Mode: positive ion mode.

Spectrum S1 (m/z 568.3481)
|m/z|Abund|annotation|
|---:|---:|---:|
|87.0442|11|C4H7O2+|
|89.0598|100|C4H9O2+|
|105.0701|78|C8H9+|
|119.0494|7|C8H7O+|
|121.0650|96|C8H9O+|
|122.0687|4||
|131.0864|7|C10H11+|
|133.0862|48|C6H13O3+|
|147.0810|13|C10H11O+|
|149.0966|4|C10H13O+|
|165.0915|18|C10H13O2+|
|177.1120|4|C8H17O4+|
|223.1115|6|C16H15O+|
|269.1537|8|C18H21O2+|
Interpretation: Likely formula C30H46O9 ([M+NH4]+, ion C30H50NO9+). Elutes at 307 s.
Chance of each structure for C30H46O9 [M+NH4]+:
CC(c1ccccc1)c1ccc(OCCOCCOCCOCCOCCOCCOCCOCCO)cc1 (in silico): 10%
something else: 90%

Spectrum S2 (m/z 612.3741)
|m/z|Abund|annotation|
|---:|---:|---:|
|87.0444|14|C4H7O2+|
|89.0598|100|C4H9O2+|
|105.0701|79|C8H9+|
|107.9671|5||
|119.0494|5|C8H7O+|
|121.0650|82|C8H9O+|
|129.0702|5|C10H9+|
|131.0858|9|C10H11+|
|133.0863|45|C6H13O3+|
|147.0806|17|C10H11O+|
|149.0964|7|C10H13O+|
|165.0910|9|C10H13O2+|
|177.1123|7|C8H17O4+|
|269.1546|9|C18H21O2+|
Interpretation: Likely formula C32H50O10 ([M+NH4]+, ion C32H54NO10+). Elutes at 308 s.
Chance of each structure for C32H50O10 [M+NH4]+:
CC(c1ccccc1)c1ccc(OCCOCCOCCOCCOCCOCCOCCOCCOCCO)cc1 (in silico): 9%
OCCOCCOCCOCCOCCOCCOCCOCCOCCOc1ccccc1CCc1ccccc1 (in silico): 3%
something else: 88%

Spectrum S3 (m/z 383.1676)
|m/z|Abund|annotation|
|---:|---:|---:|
|59.0496|14|C3H7O+|
|71.0604|6||
|97.0652|7|C6H9O+|
|107.9667|6||
|113.0001|6||
|121.0627|100|C6H10NaO+|
|123.0419|85|C5H8NaO2+|
|135.0784|31|C7H12NaO+|
|137.0576|89|C6H10NaO2+|
|151.0738|13|C7H12NaO2+|
|164.0810|14||
|179.0676|11|C8H12NaO3+|
|253.1054|13|C11H18NaO5+ (loss of C6H10O3)|
Interpretation: Likely formula C17H28O8 ([M+Na]+, ion C17H28NaO8+). A better scan would help confirm this. Elutes at 310 s.

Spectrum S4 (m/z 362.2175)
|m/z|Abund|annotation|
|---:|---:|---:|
|55.0548|10|C4H7+|
|57.0341|18|C3H5O+|
|59.0497|13|C3H7O+|
|67.0547|19|C5H7+|
|69.0704|18|C5H9+|
|71.0494|24|C4H7O+|
|79.0545|17|C6H7+|
|91.8928|9||
|95.0856|16|C7H11+|
|97.0648|64|C6H9O+|
|99.0442|100|C5H7O2+|
|101.0598|28|C5H9O2+|
|105.0334|10|C7H5O+|
|107.9670|86||
|109.0649|7|C7H9O+|
|111.0807|21|C7H11O+|
|113.0599|40|C6H9O2+|
|115.0756|18|C6H11O2+|
|117.8394|7||
|119.0859|8|C9H11+|
|123.0804|28|C8H11O+|
|123.1171|7|C9H15+|
|124.0082|7||
|149.0597|25|C9H9O2+|
|150.1816|7||
|157.0863|9|C8H13O3+|
|163.0750|9|C10H11O2+ (loss of C7H21NO5)|
|164.0787|16||
|169.0872|8|C9H13O3+ (loss of C8H19NO4)|
|223.7869|7||
|294.1508|8||
Interpretation: Tentative composition C17H32NO7+. Elutes at 317 s.

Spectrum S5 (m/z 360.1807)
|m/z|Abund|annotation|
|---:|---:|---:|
|57.0341|7|C3H5O+|
|59.0497|6|C3H7O+|
|69.0702|5|C5H9+|
|71.0495|7|C4H7O+|
|72.8799|4||
|73.0652|6|C4H9O+|
|74.9080|4||
|81.0700|4|C6H9+|
|91.0539|4|C7H7+|
|93.0705|5|C7H9+|
|95.0855|8|C7H11+|
|97.0649|30|C6H9O+|
|99.0440|33|C5H7O2+|
|101.0599|9|C5H9O2+|
|105.0338|38|C7H5O+|
|109.0653|5|C7H9O+|
|111.0808|9|C7H11O+|
|113.0597|18|C6H9O2+|
|115.0754|10|C6H11O2+|
|121.1016|7|C9H13+|
|123.0803|14|C8H11O+|
|149.0599|53|C9H9O2+|
|150.0634|5||
|157.0869|7|C8H13O3+|
|163.0755|100|C10H11O2+ (loss of C10H15NO3)|
|164.0793|20||
|213.2665|6||
|312.6923|5||
|326.9230|5||
Interpretation: Likely Di(propylene glycol) dibenzoate, CC(COCC(C)OC(=O)c1ccccc1)OC(=O)c1ccccc1 or a close isomer (C20H22O5, [M+NH4]+). Class: Benzene and substituted derivatives. Elutes at 317 s.
Chance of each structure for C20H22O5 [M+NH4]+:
Di(propylene glycol) dibenzoate, CC(COCC(C)OC(=O)c1ccccc1)OC(=O)c1ccccc1: 29%
2-(2-benzoyloxypropoxy)propyl benzoate, CC(COC(=O)c1ccccc1)OCC(C)OC(=O)c1ccccc1: 11%
2-(1-benzoyloxypropan-2-yloxy)propyl benzoate, CC(COC(=O)c1ccccc1)OC(C)COC(=O)c1ccccc1: 4%
3-(3-benzoyloxypropoxy)propyl benzoate, O=C(OCCCOCCCOC(=O)c1ccccc1)c1ccccc1: 4%
something else: 52%

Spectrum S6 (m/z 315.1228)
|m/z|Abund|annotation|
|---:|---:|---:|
|105.0337|14|C7H5O+ benzoyl|
|149.0600|100|C9H9O2+ (piece *CCOC(=O)c1ccccc1)|
|150.0633|16||
Interpretation: [M+H]+ of C18H18O5, probably Diethylene glycol dibenzoate, O=C(OCCOCCOC(=O)c1ccccc1)c1ccccc1. Elutes at 317 s.
Chance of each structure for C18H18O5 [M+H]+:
Diethylene glycol dibenzoate, O=C(OCCOCCOC(=O)c1ccccc1)c1ccccc1: 84%
something else: 16%

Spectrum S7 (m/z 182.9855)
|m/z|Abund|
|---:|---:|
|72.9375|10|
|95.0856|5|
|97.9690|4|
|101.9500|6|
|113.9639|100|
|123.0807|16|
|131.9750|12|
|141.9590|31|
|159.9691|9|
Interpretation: Reads as inorganic or metal-containing ion. Elutes at 326 s.

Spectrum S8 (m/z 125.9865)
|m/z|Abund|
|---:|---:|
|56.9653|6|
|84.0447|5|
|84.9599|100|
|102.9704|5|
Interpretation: Likely calcium adduct ion: CaC3H4NO2+. Elutes at 335 s.

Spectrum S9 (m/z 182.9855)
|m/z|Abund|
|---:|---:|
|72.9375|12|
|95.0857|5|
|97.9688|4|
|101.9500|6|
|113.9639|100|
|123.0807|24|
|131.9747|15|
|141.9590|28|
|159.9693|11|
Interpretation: Reads as inorganic or metal-containing ion. Elutes at 347 s.

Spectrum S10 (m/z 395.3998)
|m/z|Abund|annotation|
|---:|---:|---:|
|58.0656|54|C3H8N+|
|81.0701|4|C6H9+|
|84.0810|100|C5H10N+|
|85.0843|9||
|89.0599|5||
|123.1171|56|C9H15+|
|124.1207|9||
|256.2643|7|C16H34NO+ (loss of C9H17N)|
|322.3108|14|C21H40NO+ (loss of C4H11N)|
|323.3141|5||
|378.3734|6|C25H48NO+ (loss of NH3)|
|395.3997|17|precursor|
Interpretation: Likely N-(2,2,6,6-tetramethylpiperidin-4-yl)hexadecanamide, CCCCCCCCCCCCCCCC(=O)NC1CC(C)(C)NC(C)(C)C1 or a close isomer (C25H50N2O, [M+H]+). Class: Fatty Acyls. Elutes at 349 s.
Chance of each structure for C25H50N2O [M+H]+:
N-(2,2,6,6-tetramethylpiperidin-4-yl)hexadecanamide, CCCCCCCCCCCCCCCC(=O)NC1CC(C)(C)NC(C)(C)C1: 70%
something else: 30%

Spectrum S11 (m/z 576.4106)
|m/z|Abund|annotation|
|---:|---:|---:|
|57.0704|44|C4H9+|
|87.0442|14|C4H7O2+|
|89.0598|100|C4H9O2+|
|121.0650|30|C8H9O+|
|123.0806|6|C8H11O+|
|133.0863|59|C6H13O3+|
|147.0804|16|C10H11O+|
|149.0964|5|C10H13O+|
|165.0912|21|C10H13O2+|
|177.1123|9|C8H17O4+|
|191.1067|5|C12H15O2+|
|209.1172|8|C12H17O3+|
|233.1902|24|C16H25O+|
|277.2163|31|C18H29O2+|
Interpretation: [M+NH4]+ of C30H54O9; best candidate, uncertain: Anapoe-X-114, CC(C)(C)CC(C)(C)c1ccc(OCCOCCOCCOCCOCCOCCOCCOCCO)cc1. Elutes at 354 s.
Chance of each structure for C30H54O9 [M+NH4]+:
Anapoe-X-114, CC(C)(C)CC(C)(C)c1ccc(OCCOCCOCCOCCOCCOCCOCCOCCO)cc1: 52%
CCCCCCCCc1ccc(OCCOCCOCCOCCOCCOCCOCCOCCO)cc1: 11%
something else: 37%

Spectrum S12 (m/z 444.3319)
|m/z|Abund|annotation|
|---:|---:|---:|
|57.0704|47|C4H9+ (piece *C(C)(C)C)|
|87.0442|6|C4H7O2+|
|89.0599|100||
|93.0701|4|C7H9+|
|97.0652|4|C6H9O+|
|107.9671|6||
|121.0650|71|C8H9O+|
|123.0799|6|C8H11O+|
|133.0863|62||
|147.0807|16|C10H11O+|
|149.0969|4|C10H13O+|
|165.0914|62|C10H13O2+|
|177.1126|8||
|209.1174|15|C12H17O3+|
|233.1909|19|C16H25O+ (piece *CCOc1ccc(C(C)(C)CC(C)(C)C)cc1)|
|277.2178|18||
|295.3326|5||
|315.1805|16|C16H27O6+ (piece *c1ccc(OCCOCCOCCOCCOCCO)cc1)|
|432.7165|5||
Interpretation: [M+NH4]+ of C24H42O6, probably CC(C)(C)CC(C)(C)c1ccc(OCCOCCOCCOCCOCCO)cc1. Class: Benzene and substituted derivatives. Elutes at 356 s.
Chance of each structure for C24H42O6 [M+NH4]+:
CC(C)(C)CC(C)(C)c1ccc(OCCOCCOCCOCCOCCO)cc1: 75%
something else: 25%

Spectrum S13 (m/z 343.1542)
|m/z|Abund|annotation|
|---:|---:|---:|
|105.0337|78|C7H5O+|
|106.0370|9||
|163.0755|100|C10H11O2+ (loss of C10H12O3)|
|164.0790|18||
Interpretation: [M+H]+ of C20H22O5; best candidate, uncertain: Di(propylene glycol) dibenzoate, CC(COCC(C)OC(=O)c1ccccc1)OC(=O)c1ccccc1. Class: Benzene and substituted derivatives. Elutes at 357 s.
Chance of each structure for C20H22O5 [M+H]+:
Di(propylene glycol) dibenzoate, CC(COCC(C)OC(=O)c1ccccc1)OC(=O)c1ccccc1: 61%
2-(2-benzoyloxypropoxy)propyl benzoate, CC(COC(=O)c1ccccc1)OCC(C)OC(=O)c1ccccc1: 11%
3-(3-benzoyloxypropoxy)propyl benzoate, O=C(OCCCOCCCOC(=O)c1ccccc1)c1ccccc1: 10%
2-(1-benzoyloxypropan-2-yloxy)propyl benzoate, CC(COC(=O)c1ccccc1)OC(C)COC(=O)c1ccccc1: 9%
something else: 9%

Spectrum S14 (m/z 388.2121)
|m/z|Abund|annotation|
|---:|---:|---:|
|55.0548|5|C4H7+|
|60.9328|5||
|74.0968|5||
|97.0653|8|C6H9O+|
|99.0438|5|C5H7O2+|
|105.0340|27|C7H5O+|
|105.0399|5||
|107.9072|5||
|107.9666|8||
|113.0599|6|C6H9O2+|
|120.0528|5||
|121.1020|5|C9H13+|
|123.0807|10|C8H11O+|
|163.0756|100|C10H11O2+|
|164.0788|21||
|169.0857|9|C9H13O3+|
|208.1358|6||
Interpretation: Tentative composition C22H30NO5+. Elutes at 357 s.

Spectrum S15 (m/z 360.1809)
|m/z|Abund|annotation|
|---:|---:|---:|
|105.0337|35|C7H5O+|
|106.0370|4||
|163.0755|100|C10H11O2+ (loss of C10H15NO3)|
|164.0789|17||
Interpretation: [M+NH4]+ of C20H22O5; best candidate, uncertain: Di(propylene glycol) dibenzoate, CC(COCC(C)OC(=O)c1ccccc1)OC(=O)c1ccccc1. Class: Benzene and substituted derivatives. Elutes at 357 s.
Chance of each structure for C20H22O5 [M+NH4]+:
Di(propylene glycol) dibenzoate, CC(COCC(C)OC(=O)c1ccccc1)OC(=O)c1ccccc1: 63%
2-(2-benzoyloxypropoxy)propyl benzoate, CC(COC(=O)c1ccccc1)OCC(C)OC(=O)c1ccccc1: 14%
2-(1-benzoyloxypropan-2-yloxy)propyl benzoate, CC(COC(=O)c1ccccc1)OC(C)COC(=O)c1ccccc1: 6%
3-(3-benzoyloxypropoxy)propyl benzoate, O=C(OCCCOCCCOC(=O)c1ccccc1)c1ccccc1: 4%
something else: 13%

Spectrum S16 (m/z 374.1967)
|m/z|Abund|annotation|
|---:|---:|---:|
|58.9466|4||
|97.0654|8|C6H9O+|
|105.0335|25|C7H5O+|
|107.0860|6|C8H11+|
|107.9674|7||
|109.0651|7|C7H9O+|
|109.1014|7|C8H13+|
|119.0847|4||
|121.1014|6|C9H13+|
|123.0804|9|C8H11O+|
|139.0757|6|C8H11O2+|
|153.0920|7|C9H13O2+|
|156.1385|7|C9H18NO+|
|163.0755|100|C10H11O2+|
|164.0791|5||
|169.0861|8|C9H13O3+|
|284.2668|13||
|372.0409|6||
Interpretation: Likely formula C21H24O5 ([M+NH4]+, ion C21H28NO5+). Elutes at 359 s.
Chance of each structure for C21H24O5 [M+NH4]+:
CC(COC(C)C(C)OC(=O)c1ccccc1)OC(=O)c1ccccc1 (in silico): 13%
something else: 87%

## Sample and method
Organism: Homo sapiens
Instrument: Q Exactive
Study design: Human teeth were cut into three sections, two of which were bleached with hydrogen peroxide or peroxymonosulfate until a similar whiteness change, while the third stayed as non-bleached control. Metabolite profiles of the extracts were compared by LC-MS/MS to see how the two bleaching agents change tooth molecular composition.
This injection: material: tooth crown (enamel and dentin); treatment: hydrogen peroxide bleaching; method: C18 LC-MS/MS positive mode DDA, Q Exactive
Study: phase 3 300 human teeth samples
